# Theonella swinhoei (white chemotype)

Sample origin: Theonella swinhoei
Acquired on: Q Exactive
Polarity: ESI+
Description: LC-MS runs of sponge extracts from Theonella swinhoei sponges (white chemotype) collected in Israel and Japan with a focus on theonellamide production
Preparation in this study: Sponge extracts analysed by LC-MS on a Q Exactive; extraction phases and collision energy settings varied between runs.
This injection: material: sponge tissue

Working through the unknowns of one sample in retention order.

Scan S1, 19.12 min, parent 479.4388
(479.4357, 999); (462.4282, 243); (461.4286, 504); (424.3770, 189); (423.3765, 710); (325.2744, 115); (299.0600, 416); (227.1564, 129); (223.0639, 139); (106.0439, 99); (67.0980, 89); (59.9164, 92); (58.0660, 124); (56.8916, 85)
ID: Likely siloxane background ion. This scan alone may not settle the call.

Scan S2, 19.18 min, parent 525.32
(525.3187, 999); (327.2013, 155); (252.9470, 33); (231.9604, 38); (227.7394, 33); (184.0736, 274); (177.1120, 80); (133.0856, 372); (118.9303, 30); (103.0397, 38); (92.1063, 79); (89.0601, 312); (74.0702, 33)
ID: Fragments with one fitting formula: 103.0397 C4H7O3+, 89.0601 C4H9O2+. Commonly read as 89.0601 (polyethylene glycol unit), though other structures fit.

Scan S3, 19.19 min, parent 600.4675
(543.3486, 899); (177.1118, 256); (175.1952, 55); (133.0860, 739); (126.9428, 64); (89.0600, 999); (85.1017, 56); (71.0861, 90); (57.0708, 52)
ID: Fragments with one fitting formula: 89.0600 C4H9O2+, 85.1017 C6H13+, 71.0861 C5H11+. Commonly read as 89.0600 (polyethylene glycol unit), though other structures fit.

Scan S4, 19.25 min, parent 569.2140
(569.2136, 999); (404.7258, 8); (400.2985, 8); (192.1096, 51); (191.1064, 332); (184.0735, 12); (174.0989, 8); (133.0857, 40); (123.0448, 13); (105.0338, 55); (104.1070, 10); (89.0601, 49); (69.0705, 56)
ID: Fragments with one fitting formula: 89.0601 C4H9O2+, 69.0705 C5H9+.

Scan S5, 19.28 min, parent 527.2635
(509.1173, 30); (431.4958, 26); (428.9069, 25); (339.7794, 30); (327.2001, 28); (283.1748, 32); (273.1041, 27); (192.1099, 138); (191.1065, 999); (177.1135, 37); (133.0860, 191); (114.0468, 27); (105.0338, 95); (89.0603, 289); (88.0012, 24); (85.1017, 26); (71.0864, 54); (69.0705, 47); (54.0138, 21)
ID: Fragments with one fitting formula: 133.0860 C6H13O3+, 89.0603 C4H9O2+. Commonly read as 133.0860 (polyethylene glycol unit), 89.0603 (polyethylene glycol unit), though other structures fit.

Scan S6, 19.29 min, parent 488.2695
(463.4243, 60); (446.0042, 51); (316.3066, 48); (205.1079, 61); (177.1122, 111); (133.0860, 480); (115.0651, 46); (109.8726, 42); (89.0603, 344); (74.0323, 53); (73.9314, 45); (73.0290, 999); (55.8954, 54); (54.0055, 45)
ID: Fragments with one fitting formula: 133.0860 C6H13O3+, 89.0603 C4H9O2+, 73.0290 C3H5O2+. Commonly read as 133.0860 (polyethylene glycol unit), 89.0603 (polyethylene glycol unit), though other structures fit.

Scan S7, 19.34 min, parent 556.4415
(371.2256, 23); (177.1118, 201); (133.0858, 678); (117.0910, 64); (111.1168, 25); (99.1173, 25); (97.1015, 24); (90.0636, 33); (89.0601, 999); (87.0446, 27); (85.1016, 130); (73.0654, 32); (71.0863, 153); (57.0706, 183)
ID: Fragments with one fitting formula: 89.0601 C4H9O2+, 85.1016 C6H13+, 71.0863 C5H11+, 57.0706 C4H9+. Commonly read as 89.0601 (polyethylene glycol unit), though other structures fit.

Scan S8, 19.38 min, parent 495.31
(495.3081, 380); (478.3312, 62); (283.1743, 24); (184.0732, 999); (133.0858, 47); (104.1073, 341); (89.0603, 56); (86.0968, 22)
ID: Fragments with one fitting formula: 104.1073 C5H14NO+, 89.0603 C4H9O2+. Commonly read as 104.1073 (choline), though other structures fit.
